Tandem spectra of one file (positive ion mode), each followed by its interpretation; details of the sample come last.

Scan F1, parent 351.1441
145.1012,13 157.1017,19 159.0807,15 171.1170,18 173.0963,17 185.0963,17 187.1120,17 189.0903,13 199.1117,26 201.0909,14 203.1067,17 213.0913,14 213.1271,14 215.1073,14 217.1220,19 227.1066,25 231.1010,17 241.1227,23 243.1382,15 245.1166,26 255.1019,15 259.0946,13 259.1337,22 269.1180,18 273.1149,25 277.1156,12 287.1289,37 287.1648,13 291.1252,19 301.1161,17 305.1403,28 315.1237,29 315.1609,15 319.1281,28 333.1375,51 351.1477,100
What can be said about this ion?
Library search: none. No confident formula. Precursor loses 2 H2O to 315.1237, CH2O2 + H2O to 287.1289, C6H10O5 to 189.0903. Low-mass fragments fit 171.1170 C13H15+, 157.1017 C12H13+, 145.1012 C11H13+. Elutes at 284 s.

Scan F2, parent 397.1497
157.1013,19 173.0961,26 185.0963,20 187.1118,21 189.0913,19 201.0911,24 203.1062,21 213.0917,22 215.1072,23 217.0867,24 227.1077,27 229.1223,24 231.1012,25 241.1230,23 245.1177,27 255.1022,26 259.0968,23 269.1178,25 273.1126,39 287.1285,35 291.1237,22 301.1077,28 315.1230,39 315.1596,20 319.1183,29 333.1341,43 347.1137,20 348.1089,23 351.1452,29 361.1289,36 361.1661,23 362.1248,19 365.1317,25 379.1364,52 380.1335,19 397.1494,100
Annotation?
Assigned ions: 361.1289 C19H21O7+, 333.1341 C18H21O6+, 315.1230 C18H19O5+, 273.1126 C16H17O4+. Ion C19H25O9+, likely [M+H]+ of C19H24O9; structure open. Confidence 0.94. Elutes at 285 s.

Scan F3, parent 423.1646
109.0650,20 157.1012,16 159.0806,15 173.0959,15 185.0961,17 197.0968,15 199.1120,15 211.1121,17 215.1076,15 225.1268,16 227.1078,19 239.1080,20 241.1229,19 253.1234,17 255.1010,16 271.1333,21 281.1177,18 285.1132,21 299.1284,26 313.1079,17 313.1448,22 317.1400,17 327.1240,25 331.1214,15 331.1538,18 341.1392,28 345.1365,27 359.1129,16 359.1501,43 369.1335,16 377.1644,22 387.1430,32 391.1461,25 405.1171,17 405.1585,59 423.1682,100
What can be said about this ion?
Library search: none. No confident formula. Precursor loses 2 H2O to 387.1430, 3 H2O to 369.1335. Low-mass fragments fit 173.0959 C12H13O+, 157.1012 C12H13+, 109.0650 C7H9O+. Elutes at 285 s.

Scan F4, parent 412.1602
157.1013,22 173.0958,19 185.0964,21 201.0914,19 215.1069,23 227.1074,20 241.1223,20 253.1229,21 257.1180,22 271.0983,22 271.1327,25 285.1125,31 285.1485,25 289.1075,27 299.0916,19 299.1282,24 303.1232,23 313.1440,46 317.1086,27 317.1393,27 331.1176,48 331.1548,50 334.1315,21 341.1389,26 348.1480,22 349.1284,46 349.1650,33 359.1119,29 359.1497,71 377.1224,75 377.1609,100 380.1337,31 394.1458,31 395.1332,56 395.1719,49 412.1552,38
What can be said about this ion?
Main product ions: 395.1332 C19H23O9+, 331.1176 C18H19O6+. The ion is C19H26NO9+. Confidence 0.94. Elutes at 286 s.

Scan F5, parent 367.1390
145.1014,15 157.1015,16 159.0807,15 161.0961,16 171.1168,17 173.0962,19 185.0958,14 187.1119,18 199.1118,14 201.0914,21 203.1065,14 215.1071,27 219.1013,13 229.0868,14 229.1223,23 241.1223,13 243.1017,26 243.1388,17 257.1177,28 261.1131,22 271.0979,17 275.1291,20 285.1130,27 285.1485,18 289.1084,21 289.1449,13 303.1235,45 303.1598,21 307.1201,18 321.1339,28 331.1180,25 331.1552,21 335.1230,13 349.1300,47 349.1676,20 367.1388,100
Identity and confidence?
Fragment formulas: 321.1339 C17H21O6+, 303.1235 C17H19O5+, 257.1177 C16H17O3+. Ion C18H23O8+, likely [M+H]+ of C18H22O8; structure open. Confidence 0.86. Elutes at 286 s.

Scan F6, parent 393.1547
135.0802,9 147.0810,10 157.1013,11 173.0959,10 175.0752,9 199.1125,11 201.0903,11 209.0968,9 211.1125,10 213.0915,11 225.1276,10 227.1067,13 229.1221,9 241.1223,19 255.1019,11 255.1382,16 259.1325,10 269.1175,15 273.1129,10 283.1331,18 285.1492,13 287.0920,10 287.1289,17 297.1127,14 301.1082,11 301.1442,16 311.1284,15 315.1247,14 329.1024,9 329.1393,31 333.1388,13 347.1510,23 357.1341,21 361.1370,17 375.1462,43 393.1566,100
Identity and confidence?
Fragment formulas: 357.1341 C20H21O6+, 329.1393 C19H21O5+, 287.1289 C17H19O4+, 283.1331 C18H19O3+, 255.1382 C17H19O2+, 241.1223 C16H17O2+. Ion C20H25O8+, likely [M+H]+ of C20H24O8; structure open. Confidence 0.89. Elutes at 286 s.

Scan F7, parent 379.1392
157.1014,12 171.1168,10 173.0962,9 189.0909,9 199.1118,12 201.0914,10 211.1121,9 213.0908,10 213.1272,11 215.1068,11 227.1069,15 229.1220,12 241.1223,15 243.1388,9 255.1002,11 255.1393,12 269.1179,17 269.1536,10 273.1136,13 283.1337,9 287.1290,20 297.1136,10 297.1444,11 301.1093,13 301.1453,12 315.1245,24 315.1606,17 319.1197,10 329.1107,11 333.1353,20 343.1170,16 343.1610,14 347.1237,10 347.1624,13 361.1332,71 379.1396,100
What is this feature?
Fragments: 287.1290 C17H19O4+, 269.1179 C17H17O3+. Ion C19H23O8+, likely [M+H]+ of C19H22O8; structure open. Elutes at 288 s.

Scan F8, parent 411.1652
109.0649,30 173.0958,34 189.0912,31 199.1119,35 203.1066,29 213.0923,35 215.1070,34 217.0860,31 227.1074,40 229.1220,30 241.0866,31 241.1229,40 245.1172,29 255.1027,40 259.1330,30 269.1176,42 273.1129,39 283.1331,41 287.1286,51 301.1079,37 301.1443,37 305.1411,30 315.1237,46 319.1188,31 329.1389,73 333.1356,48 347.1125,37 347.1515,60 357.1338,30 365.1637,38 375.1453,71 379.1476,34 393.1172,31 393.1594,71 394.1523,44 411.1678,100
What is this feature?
Fragment formulas: 375.1453 C20H23O7+, 329.1389 C19H21O5+, 315.1237 C18H19O5+, 287.1286 C17H19O4+. [M+H]+ of C20H26O9; a weak lead is Bruceine D, CC1=CC(=O)C(O)C2(C)C1CC1OC(=O)C(O)C3(O)C4(C)OCC13C2C(O)C4O or something close to it. Confidence 0.68. Elutes at 290 s.

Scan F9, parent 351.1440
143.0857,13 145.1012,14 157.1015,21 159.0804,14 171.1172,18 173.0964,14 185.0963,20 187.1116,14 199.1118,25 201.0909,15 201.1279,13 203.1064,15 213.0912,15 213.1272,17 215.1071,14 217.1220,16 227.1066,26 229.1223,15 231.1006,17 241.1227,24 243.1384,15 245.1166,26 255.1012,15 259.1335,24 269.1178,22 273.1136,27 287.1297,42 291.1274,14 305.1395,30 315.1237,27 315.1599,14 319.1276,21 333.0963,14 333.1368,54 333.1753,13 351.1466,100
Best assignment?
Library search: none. No confident formula. Precursor loses 2 H2O to 315.1237, CH2O2 to 305.1395. Low-mass fragments fit 171.1172 C13H15+, 159.0804 C11H11O+, 157.1015 C12H13+, 145.1012 C11H13+, 143.0857 C11H11+. Elutes at 290 s.

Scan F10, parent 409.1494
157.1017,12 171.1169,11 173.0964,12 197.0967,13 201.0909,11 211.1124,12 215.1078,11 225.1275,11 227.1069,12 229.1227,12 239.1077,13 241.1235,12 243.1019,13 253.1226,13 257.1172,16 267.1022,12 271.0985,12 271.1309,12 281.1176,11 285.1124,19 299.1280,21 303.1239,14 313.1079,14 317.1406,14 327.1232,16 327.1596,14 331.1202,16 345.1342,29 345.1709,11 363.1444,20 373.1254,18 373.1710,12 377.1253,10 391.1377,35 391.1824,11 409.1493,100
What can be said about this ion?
Peaks explained: 345.1342 C19H21O6+, 299.1280 C18H19O4+. The ion is C20H25O9+. Confidence 1.00. Elutes at 290 s.

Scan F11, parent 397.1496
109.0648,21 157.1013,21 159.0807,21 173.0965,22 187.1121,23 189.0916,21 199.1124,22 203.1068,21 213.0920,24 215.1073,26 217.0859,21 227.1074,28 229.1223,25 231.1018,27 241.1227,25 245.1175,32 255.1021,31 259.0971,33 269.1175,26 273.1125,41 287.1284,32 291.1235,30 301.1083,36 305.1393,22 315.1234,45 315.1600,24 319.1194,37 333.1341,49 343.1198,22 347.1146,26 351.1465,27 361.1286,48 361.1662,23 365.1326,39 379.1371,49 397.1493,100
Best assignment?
Peaks explained: 361.1286 C19H21O7+, 333.1341 C18H21O6+, 315.1234 C18H19O5+. Ion C19H25O9+, likely [M+H]+ of C19H24O9; structure open. Confidence 0.97. Elutes at 291 s.

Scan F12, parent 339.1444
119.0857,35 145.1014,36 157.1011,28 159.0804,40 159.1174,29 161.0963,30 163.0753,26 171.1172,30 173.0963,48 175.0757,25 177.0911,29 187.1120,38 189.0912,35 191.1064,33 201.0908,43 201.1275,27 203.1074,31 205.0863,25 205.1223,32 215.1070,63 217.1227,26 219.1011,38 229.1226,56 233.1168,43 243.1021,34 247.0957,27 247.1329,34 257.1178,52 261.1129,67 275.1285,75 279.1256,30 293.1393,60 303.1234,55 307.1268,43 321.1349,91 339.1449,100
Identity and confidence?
Fragments: 275.1285 C16H19O4+, 261.1129 C15H17O4+. Ion C17H23O7+, likely [M+H]+ of C17H22O7; structure open. Confidence 0.94. Elutes at 295 s.

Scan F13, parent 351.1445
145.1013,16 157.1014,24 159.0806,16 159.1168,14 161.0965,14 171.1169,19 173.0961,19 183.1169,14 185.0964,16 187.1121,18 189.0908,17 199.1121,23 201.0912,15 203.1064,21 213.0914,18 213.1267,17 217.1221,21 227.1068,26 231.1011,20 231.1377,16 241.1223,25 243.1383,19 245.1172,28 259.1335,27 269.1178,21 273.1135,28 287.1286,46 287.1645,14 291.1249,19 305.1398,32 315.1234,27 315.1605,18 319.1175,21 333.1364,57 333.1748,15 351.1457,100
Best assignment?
Main product ions: 315.1234 C18H19O5+, 305.1398 C17H21O5+, 287.1286 C17H19O4+, 273.1135 C16H17O4+, 259.1335 C16H19O3+, 245.1172 C15H17O3+. Ion C18H23O7+, likely [M+H]+ of C18H22O7; structure open. Confidence 0.94. Elutes at 296 s.

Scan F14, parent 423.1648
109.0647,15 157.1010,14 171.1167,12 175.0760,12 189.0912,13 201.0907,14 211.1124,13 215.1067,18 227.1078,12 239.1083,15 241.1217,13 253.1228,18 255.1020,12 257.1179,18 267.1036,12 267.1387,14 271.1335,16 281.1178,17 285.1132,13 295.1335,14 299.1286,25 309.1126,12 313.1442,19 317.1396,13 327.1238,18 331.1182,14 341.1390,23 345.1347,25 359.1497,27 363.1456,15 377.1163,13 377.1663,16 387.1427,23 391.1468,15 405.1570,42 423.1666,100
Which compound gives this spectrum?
Fragments: 359.1497 C20H23O6+, 345.1347 C19H21O6+, 341.1390 C20H21O5+, 299.1286 C18H19O4+. Ion C21H27O9+, likely [M+H]+ of C21H26O9; structure open. Confidence 0.87. Elutes at 299 s.

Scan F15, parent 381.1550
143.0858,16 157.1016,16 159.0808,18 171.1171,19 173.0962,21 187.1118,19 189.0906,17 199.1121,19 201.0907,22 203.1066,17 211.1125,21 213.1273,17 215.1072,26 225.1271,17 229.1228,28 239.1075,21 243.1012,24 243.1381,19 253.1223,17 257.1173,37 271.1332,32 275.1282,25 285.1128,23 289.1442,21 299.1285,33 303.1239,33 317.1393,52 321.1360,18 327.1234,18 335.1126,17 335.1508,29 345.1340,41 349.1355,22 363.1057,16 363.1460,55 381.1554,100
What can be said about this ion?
Peaks explained: 345.1340 C19H21O6+, 317.1393 C18H21O5+. Ion C19H25O8+, likely [M+H]+ of C19H24O8; structure open. Confidence 0.90. Elutes at 301 s.

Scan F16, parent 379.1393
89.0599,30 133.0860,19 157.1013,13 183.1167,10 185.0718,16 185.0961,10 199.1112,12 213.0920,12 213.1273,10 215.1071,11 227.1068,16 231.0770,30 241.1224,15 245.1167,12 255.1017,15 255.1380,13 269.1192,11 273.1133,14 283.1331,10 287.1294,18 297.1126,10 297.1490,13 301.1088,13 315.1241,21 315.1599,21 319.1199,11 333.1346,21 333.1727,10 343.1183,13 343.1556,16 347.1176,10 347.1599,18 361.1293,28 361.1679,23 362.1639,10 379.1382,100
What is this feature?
Ion formula probably C19H23O8+. Confidence 0.72. Elutes at 301 s.

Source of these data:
Source given for the study: environmental samples
MS platform: Q Exactive
Extract: solid phase extraction (PPL), methanol
Method: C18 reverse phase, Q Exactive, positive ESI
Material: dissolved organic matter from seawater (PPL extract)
Study: Lab ETNP 2017 and 2018
Keywords: DOM, marine metabolomes
